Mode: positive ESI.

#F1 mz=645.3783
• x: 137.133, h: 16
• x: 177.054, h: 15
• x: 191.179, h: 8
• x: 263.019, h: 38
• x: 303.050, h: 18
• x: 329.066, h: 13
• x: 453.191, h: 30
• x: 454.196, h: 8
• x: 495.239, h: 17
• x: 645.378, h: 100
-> Candidate ion formulas, none certain: C40H53O7+, score 0.17. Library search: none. tR 15.5 min.

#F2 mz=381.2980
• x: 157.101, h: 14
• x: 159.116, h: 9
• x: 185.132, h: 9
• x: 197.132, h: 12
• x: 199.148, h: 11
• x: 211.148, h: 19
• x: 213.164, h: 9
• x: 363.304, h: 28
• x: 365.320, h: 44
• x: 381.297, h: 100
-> Ion formula probably C21H42NaO4+. This ion alone may not settle the call. tR 15.7 min.

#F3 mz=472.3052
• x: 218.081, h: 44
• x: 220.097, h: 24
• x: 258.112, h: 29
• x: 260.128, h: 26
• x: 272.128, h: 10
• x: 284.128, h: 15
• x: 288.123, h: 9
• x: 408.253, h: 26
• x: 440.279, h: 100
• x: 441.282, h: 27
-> Ion C28H42NO5+, likely [M+H]+ of C28H41NO5; structure open. (p = 0.83). tR 15.3 min.
Peaks:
- 218.081 C12H12NO3+
- 220.097 C12H14NO3+
- 258.112 C15H16NO3+
- 260.128 C15H18NO3+
- 272.128 C16H18NO3+
- 284.128 C17H18NO3+ loss of C11H24O2
- 288.123 C16H18NO4+ loss of C12H24O
- 408.253 C26H34NO3+ loss of C2H8O2
- 440.279 C27H38NO4+ loss of CH4O

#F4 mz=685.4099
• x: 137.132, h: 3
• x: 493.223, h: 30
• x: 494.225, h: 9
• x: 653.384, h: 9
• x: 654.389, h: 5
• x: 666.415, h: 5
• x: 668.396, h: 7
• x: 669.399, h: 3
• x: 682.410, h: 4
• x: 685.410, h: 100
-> Precursor loses CH4O to 653.384. No confident formula. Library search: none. tR 15.5 min.

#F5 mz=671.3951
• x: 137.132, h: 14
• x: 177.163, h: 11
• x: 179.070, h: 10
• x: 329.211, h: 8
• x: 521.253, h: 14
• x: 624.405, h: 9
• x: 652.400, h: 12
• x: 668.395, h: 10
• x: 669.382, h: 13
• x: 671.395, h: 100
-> No confident formula. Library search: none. tR 15.7 min.

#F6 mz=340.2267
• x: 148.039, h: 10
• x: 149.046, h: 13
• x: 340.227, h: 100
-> Reads as siloxane background ion. This scan alone may not settle the call. (p = 0.93). tR 15.1 min.

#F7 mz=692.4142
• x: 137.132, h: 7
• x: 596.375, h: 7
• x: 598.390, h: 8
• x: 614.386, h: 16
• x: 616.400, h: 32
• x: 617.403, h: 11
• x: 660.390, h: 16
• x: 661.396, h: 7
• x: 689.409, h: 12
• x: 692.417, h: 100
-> Precursor loses CH4O to 660.390. No confident formula. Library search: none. tR 15.1 min.

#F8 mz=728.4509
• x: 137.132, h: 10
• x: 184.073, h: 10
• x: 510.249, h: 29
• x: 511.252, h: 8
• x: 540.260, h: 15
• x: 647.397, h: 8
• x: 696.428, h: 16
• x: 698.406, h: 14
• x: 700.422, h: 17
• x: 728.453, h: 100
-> Precursor loses C2H4 to 700.422. No confident formula. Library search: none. tR 15.3 min.

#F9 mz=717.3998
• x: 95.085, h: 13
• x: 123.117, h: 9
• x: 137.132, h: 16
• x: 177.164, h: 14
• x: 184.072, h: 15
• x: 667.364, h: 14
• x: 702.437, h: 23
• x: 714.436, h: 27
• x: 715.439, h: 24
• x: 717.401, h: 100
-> Fragments with one fitting formula: 123.117 C9H15+, 95.085 C7H11+. No confident formula. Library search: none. tR 15.3 min.

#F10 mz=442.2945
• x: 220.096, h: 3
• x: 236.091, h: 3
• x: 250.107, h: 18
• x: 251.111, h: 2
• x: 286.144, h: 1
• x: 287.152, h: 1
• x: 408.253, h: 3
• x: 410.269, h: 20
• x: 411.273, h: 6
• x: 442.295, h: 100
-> Precursor loses CH4O to 410.269. Candidate ion formulas, none certain: C27H40NO4+, score 0.62. The first would be C27H39NO4 as [M+H]+. If C27H40NO4+: peaks explained: 410.269 C26H36NO3+, 408.253 C26H34NO3+, 286.144 C17H20NO3+, 250.107 C13H16NO4+, 236.091 C12H14NO4+, 220.096 C12H14NO3+. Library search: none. tR 15.3 min.

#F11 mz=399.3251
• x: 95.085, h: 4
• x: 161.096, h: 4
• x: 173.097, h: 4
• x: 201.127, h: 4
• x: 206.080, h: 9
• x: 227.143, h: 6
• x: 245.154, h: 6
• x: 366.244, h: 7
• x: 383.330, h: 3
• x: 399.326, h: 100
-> Ion C27H43O2+, likely [M+H]+ of C27H42O2; structure open. (p = 0.73). tR 15.6 min.
Chance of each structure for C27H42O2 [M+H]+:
- CC(C)CCCC(C)C1CCC2C3=C(CCC21C)C1(C)CCC(O)CC1=CC3=O: 0.13
- CC(C)CCCC(C)C1CCC2C3CCC45OC4C(=O)C=CC5(C)C3CCC12C: 0.05
- CC(C)CCCC(C)C1CCC2C3C=CC4=CC(=O)C(O)CC4(C)C3CCC12C: 0.04
- CC(C)CCCC(C)C1CCC2C3C=CC4=CC(=O)CC(O)C4(C)C3CCC12C: 0.04
- not listed: 0.74
Peaks:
- 95.085 C7H11+
- 161.096 C11H13O+
- 173.097 C12H13O+
- 201.127 C14H17O+ loss of C13H26O
- 227.143 C16H19O+ loss of C11H24O
- 245.154 C16H21O2+ loss of C11H22
- 399.326 precursor

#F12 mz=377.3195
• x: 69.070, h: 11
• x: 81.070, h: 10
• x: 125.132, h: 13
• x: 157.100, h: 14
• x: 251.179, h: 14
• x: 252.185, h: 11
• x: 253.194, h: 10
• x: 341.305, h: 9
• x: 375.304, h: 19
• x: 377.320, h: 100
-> The ion is C28H41+. Likely class: Steroids and steroid derivatives. (p = 0.99). tR 15.7 min.
Peaks:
- 69.070 C5H9+
- 81.070 C6H9+
- 125.132 C9H17+
- 157.100 C12H13+
- 251.179 C19H23+ loss of C9H18
- 253.194 C19H25+ loss of C9H16
- 377.320 precursor

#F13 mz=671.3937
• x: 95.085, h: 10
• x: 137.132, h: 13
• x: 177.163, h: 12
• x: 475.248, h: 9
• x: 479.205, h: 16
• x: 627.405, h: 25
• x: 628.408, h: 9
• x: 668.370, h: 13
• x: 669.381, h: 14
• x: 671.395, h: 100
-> Precursor loses CO2 to 627.405. No confident formula. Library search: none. tR 15.3 min.

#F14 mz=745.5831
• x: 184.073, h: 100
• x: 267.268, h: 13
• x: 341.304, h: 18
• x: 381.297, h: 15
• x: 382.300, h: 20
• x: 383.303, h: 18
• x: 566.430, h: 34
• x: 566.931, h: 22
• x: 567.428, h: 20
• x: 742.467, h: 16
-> Candidate ion formulas, none certain: C41H82N2O7P+, score 0.16. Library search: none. tR 15.7 min.

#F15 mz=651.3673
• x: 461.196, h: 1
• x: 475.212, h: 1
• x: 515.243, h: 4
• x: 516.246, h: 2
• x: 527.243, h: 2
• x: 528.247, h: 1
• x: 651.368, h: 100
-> Candidate ion formulas, none certain: C42H51O6+, score 0.12. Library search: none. tR 15.6 min.

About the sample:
Organism: Ircinia (sponge)
Material: frozen sponge tissue
Extract: dichloromethane-methanol (1:1)
Method: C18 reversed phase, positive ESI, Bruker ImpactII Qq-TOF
Setting: Solomon Islands
Project: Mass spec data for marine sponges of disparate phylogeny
Keywords: Marine sponge, Natural products
Accession: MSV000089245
